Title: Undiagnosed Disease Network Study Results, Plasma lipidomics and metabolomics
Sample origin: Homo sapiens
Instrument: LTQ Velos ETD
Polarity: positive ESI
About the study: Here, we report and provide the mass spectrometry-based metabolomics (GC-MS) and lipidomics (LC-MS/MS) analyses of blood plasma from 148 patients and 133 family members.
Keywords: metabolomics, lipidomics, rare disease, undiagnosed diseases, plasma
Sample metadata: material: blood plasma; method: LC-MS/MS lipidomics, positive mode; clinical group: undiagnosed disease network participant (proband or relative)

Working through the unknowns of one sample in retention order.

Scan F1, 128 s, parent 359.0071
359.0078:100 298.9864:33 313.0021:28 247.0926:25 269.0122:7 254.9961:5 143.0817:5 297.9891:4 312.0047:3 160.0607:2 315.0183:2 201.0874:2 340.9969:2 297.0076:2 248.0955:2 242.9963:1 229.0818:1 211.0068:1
Precursor loses CH2O2 to 313.0021, C2H4O2 to 298.9864. By mass alone: 143.0817 C6H11N2O2+.

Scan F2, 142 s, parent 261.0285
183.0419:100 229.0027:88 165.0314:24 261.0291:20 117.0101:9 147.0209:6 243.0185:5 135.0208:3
Likely metal adduct ion. (p = 0.72)

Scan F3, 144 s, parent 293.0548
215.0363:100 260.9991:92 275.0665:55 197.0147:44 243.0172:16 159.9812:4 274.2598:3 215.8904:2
Likely inorganic or metal-containing ion. This scan alone may not settle the call. (p = 0.78)

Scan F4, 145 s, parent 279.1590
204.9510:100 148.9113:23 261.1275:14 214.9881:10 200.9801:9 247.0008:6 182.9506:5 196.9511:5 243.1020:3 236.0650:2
Ion formula C16H23O4+; adduct and structure open. This scan alone may not settle the call. Some main peaks are unassigned, so the spectrum may be mixed.

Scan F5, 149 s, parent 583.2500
297.1236:100[C20H18NaO+] 566.1509:26 299.1316:24 565.1874:20 298.2391:8 523.0430:6 539.2528:6 525.2384:6 296.1915:5 285.0948:4 295.1533:3 253.1537:2 283.2180:2 335.0908:2 311.1674:2 509.2477:2 453.1790:2 540.2828:2
Best ion formula, uncertain: C30H40NaO10+. This scan alone may not settle the call. (p = 0.79)

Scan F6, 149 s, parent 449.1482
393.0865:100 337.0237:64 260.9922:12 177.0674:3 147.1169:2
Formula candidates: C19H31O8P2+ (score 0.35, explains 96%); C24H27NaO5P+ (score 0.13, explains 96%). Precursor loses C4H8 to 393.0865.

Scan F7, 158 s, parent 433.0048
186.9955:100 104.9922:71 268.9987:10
Probably not a sample metabolite as such: salt cluster ion, C10H15O10Na6+. (p = 0.87)

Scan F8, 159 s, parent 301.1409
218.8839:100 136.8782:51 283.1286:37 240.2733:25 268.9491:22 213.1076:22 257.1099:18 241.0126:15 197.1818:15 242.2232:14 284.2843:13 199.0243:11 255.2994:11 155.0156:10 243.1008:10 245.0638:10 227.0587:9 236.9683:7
Best ion formula, uncertain: C16H22NaO4+. This ion alone may not settle the call. Some main peaks are unassigned, so the spectrum may be mixed.

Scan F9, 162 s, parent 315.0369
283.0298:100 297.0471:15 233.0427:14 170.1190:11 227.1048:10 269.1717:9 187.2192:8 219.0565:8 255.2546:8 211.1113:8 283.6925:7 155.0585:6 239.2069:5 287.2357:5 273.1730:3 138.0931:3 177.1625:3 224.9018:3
Likely inorganic or metal-containing ion. This scan alone may not settle the call. (p = 0.78)

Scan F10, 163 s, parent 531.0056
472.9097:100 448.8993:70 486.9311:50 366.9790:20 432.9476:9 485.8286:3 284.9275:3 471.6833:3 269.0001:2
Likely inorganic or metal-containing ion. (p = 0.80)

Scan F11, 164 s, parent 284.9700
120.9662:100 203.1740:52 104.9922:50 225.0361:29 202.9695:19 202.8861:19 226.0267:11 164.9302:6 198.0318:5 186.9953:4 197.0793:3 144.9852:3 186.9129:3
Likely inorganic or metal-containing ion. This scan alone may not settle the call. (p = 0.60)

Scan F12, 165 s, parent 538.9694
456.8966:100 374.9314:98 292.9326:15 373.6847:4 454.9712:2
Likely inorganic or metal-containing ion. (p = 0.65)

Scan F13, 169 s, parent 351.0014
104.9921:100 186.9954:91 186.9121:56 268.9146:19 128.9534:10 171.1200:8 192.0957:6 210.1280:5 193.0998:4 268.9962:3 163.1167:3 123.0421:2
Probably not a sample metabolite as such: salt cluster ion, C8H12O8Na5+. (p = 0.97)

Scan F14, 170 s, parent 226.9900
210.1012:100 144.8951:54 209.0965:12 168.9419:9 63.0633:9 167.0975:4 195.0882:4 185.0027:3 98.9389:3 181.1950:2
Likely inorganic or metal-containing ion. This scan alone may not settle the call. (p = 0.78)

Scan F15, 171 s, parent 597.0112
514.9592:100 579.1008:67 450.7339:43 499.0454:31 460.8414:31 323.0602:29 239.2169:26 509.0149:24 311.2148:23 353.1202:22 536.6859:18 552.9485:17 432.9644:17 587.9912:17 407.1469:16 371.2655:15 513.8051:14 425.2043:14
Probably not a sample metabolite as such: salt cluster ion, C14H21O14Na8+. This scan alone may not settle the call. (p = 0.92)

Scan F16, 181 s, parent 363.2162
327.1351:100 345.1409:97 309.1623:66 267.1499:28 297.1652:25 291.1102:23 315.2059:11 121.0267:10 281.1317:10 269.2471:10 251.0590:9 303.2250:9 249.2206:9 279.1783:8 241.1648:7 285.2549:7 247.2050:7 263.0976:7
Ion formula C21H31O5+; adduct and structure open. This scan alone may not settle the call. Some main peaks are unassigned, so the spectrum may be mixed.

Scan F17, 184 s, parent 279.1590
149.0233:100[C8H5O3+] 229.9237:64 239.9215:28 279.1549:14 239.9019:9 249.9033:7 211.9133:5 260.8618:4 179.0365:4 180.9049:4 201.0446:3 227.9242:3 237.9219:3 256.9762:3 123.0796:3 189.0208:2 137.0961:2 95.0853:2
[M+H]+ of C16H22O4; probably Dibutyl phthalate, CCCCOC(=O)c1ccccc1C(=O)OCCCC or a near isomer. (p = 0.72).
Candidates for C16H22O4 [M+H]+, with the chance of each: Dibutyl phthalate, CCCCOC(=O)c1ccccc1C(=O)OCCCC: 0.72; none of these: 0.28

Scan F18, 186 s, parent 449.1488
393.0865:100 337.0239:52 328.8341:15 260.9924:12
Formula candidates: C20H25N4O6S+ (score 0.10, explains 75%). Precursor loses C4H8 to 393.0865.

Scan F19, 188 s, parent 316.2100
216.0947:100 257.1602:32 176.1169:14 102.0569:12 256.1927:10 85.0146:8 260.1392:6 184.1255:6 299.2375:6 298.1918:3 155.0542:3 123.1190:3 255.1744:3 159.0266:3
Best ion formula, uncertain: C16H30NO5+. This scan alone may not settle the call. Some main peaks are unassigned, so the spectrum may be mixed.

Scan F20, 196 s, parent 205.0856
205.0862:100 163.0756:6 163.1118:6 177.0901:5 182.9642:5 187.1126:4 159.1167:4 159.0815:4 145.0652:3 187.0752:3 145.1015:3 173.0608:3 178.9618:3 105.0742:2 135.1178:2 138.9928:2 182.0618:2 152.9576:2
Ion formula C12H13O3+; adduct and structure open.

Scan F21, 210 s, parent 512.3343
184.0734:100[C5H15NO4P+] 512.3347:31[C24H51NO8P+ precursor] 104.1069:28[C5H14NO+] 494.3245:9[C24H49NO7P+ loss of H2O]
A weak lead: LPC 16:0;O, C24H50NO8P, [M+H]+. (p = 0.99)

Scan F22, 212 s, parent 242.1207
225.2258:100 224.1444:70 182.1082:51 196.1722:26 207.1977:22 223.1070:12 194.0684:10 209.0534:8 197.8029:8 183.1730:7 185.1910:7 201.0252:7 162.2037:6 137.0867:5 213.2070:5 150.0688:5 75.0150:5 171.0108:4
Best ion formula, uncertain: C12H20NO2S+. This scan alone may not settle the call. Some main peaks are unassigned, so the spectrum may be mixed.

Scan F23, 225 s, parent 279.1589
149.0233:100[C8H5O3+] 229.9238:27 239.9216:13 279.1554:5 239.9019:5 260.8609:4 95.0851:4 249.9044:3 261.2216:3 109.1008:3 165.9788:2 123.1172:2 211.9130:2
Tentatively Dibutyl phthalate, CCCCOC(=O)c1ccccc1C(=O)OCCCC or a related isomer (C16H22O4, [M+H]+). (p = 0.69).
Candidates for C16H22O4 [M+H]+, with the chance of each: Dibutyl phthalate, CCCCOC(=O)c1ccccc1C(=O)OCCCC: 0.69; none of these: 0.31

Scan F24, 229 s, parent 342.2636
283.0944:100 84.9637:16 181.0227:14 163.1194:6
Best ion formula, uncertain: C19H36NO4+. This scan alone may not settle the call. Some main peaks are unassigned, so the spectrum may be mixed.

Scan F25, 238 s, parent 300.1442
283.1417:100[C14H21NO5+•] 282.1558:25 239.9553:5 223.1118:4 258.2149:4 241.0836:3 168.1763:3 198.9201:3 175.0049:3 154.1455:3 181.9583:2 272.2334:2 127.9741:2 242.1626:2 123.1552:2 254.1831:2
Best ion formula, uncertain: C14H22NO6+. This scan alone may not settle the call. (p = 0.67)
